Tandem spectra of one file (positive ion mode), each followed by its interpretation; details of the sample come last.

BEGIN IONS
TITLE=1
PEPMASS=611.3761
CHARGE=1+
86.0964 504 C5H12N+
167.1179 748 C9H15N2O+
195.1130 951 C10H15N2O2+
215.1387 191 C10H19N2O3+
268.1659 222 C13H22N3O3+
280.2019 206 C15H26N3O2+
308.1968 999 C16H26N3O3+
379.2339 796
492.3177 220 C25H42N5O5+
593.3661 351 C29H49N6O7+ (loss of H2O)
END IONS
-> Ion formula probably C29H51N6O8+. Retention 274 s.

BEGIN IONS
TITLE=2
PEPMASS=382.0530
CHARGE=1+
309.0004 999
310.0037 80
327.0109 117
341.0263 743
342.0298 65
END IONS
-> Candidate ion formulas, none certain: C12H17NO11P+ (score 0.84, explains 78%); C14H17KNO9+ (score 0.09, explains 78%). If C12H17NO11P+: assigned ions: 341.0263 C10H14O11P+, 327.0109 C9H12O11P+, 309.0004 C9H10O10P+. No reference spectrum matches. Retention 276 s.

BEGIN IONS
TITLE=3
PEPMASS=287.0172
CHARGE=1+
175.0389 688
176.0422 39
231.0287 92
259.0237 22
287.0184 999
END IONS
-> Ion formula probably C14H7O7+. Retention 277 s.

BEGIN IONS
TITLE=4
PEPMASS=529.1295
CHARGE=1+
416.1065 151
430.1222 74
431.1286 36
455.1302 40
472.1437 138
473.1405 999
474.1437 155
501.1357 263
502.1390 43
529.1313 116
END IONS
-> Precursor loses CO to 501.1357. Candidate ion formulas, none certain: C21H25N2O14+ (score 0.83, explains 75%). If right, neutral C21H24N2O14, [M+H]+. If C21H25N2O14+: assigned ions: 501.1357 C20H25N2O13+, 473.1405 C19H25N2O12+, 455.1302 C19H23N2O11+. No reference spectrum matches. Retention 277 s.

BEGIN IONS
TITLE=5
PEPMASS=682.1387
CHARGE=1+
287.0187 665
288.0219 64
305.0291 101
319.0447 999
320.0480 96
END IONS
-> Candidate ion formulas, none certain: C32H28NO16+ (score 0.36, explains 100%); C25H33NO19P+ (score 0.11, explains 100%). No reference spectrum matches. Retention 278 s.

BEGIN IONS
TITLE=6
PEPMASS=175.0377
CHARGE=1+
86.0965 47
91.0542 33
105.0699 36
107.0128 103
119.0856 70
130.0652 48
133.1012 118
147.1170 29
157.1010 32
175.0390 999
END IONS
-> Low-mass fragments fit 91.0542 C7H7+. Commonly read as 91.0542 (benzyl or tropylium), though other structures fit. No confident formula. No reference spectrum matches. Retention 278 s.

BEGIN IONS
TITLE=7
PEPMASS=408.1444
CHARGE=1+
120.0808 124 C8H10N+
166.0863 63 C9H12NO2+
177.0883 123
207.0989 120
215.0703 240 C13H11O3+
233.0809 205 C13H13O4+
243.0652 750 C14H11O4+
244.0687 78
362.1385 82 C22H20NO4+ (loss of CH2O2)
408.1440 999 precursor
END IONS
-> Likely formula C23H21NO6 ([M+H]+, ion C23H22NO6+). Likely class: Carboxylic acids and derivatives. Retention 279 s.

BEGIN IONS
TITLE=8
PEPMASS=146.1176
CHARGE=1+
91.0542 134
100.1121 999 C6H14N+ (loss of CH2O2)
101.1154 50
105.0699 42
118.0652 151
119.0492 133
119.0855 203
146.1174 105 precursor
END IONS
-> The ion is C7H16NO2+. Likely class: Carboxylic acids and derivatives. This scan alone may not settle the call. Retention 279 s.

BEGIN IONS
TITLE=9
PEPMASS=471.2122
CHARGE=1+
86.0964 142 C5H12N+
116.0706 212 C5H10NO2+
215.0703 61 C13H11O3+
229.1548 153 C11H21N2O3+
243.0652 999 C14H11O4+
244.0686 89
328.1542 73 C19H22NO4+
END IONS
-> Ion formula probably C25H31N2O7+. Likely class: Carboxylic acids and derivatives. Retention 280 s.

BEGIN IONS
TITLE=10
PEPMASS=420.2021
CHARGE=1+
81.0700 197 C6H9+
134.0965 185 C9H12N+
135.1000 144
159.0805 189 C11H11O+
171.1168 153 C13H15+
177.0883 885
199.1118 999 C14H15O+
207.0989 715
227.1066 446 C15H15O2+
283.1514 295
END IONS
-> Ion formula probably C22H30NO7+. This ion alone may not settle the call. Retention 280 s.

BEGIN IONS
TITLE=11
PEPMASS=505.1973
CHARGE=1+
116.0706 269 C5H10NO2+
120.0808 121 C8H10N+
243.0652 999 C14H11O4+
244.0686 79
263.1391 218 C14H19N2O3+
362.1385 46 C22H20NO4+
487.1860 32
505.1972 181 precursor
END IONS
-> Ion formula probably C28H29N2O7+. Retention 281 s.

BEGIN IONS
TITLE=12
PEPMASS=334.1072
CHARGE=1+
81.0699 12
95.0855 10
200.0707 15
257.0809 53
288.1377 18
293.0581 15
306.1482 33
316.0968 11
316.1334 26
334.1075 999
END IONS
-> Ion formula probably C20H16NO4+. Retention 281 s.

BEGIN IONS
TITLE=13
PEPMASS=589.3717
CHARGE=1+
86.0964 738 C5H12N+
153.1386 97 C9H17N2+
157.1336 125 C8H17N2O+
181.1335 941 C10H17N2O+
185.1285 108 C9H17N2O2+
209.1284 999 C11H17N2O2+
268.1656 137 C13H22N3O3+
322.2123 562 C17H28N3O3+
381.2494 95 C19H33N4O4+
393.2495 162 C20H33N4O4+
END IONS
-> Ion formula probably C30H49N6O6+. Retention 282 s.

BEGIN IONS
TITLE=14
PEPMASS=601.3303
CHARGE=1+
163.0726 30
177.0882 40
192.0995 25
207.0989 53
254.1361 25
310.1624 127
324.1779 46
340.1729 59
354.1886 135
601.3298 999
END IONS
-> No confident formula. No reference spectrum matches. Retention 283 s.

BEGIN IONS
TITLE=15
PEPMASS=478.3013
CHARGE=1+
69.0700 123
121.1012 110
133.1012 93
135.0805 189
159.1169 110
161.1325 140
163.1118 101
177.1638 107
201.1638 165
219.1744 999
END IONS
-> Candidate ion formulas, none certain: C23H44NO9+ (score 0.66, explains 96%). If C23H44NO9+: assigned ions: 219.1744 C15H23O+, 201.1638 C15H21+, 177.1638 C13H21+, 163.1118 C11H15O+, 161.1325 C12H17+, 159.1169 C12H15+, 135.0805 C9H11O+, 133.1012 C10H13+, 121.1012 C9H13+, 69.0700 C5H9+. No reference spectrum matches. Retention 285 s.

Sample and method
Organism or sample type: Alternaria
Acquired on: Q Exactive
Preparation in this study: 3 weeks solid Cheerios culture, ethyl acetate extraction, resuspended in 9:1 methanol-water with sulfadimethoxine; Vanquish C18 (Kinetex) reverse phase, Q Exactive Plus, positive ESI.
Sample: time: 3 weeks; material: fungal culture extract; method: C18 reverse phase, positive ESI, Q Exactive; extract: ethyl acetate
Project: Chemical and Genetic Fungal Diversity
Accession: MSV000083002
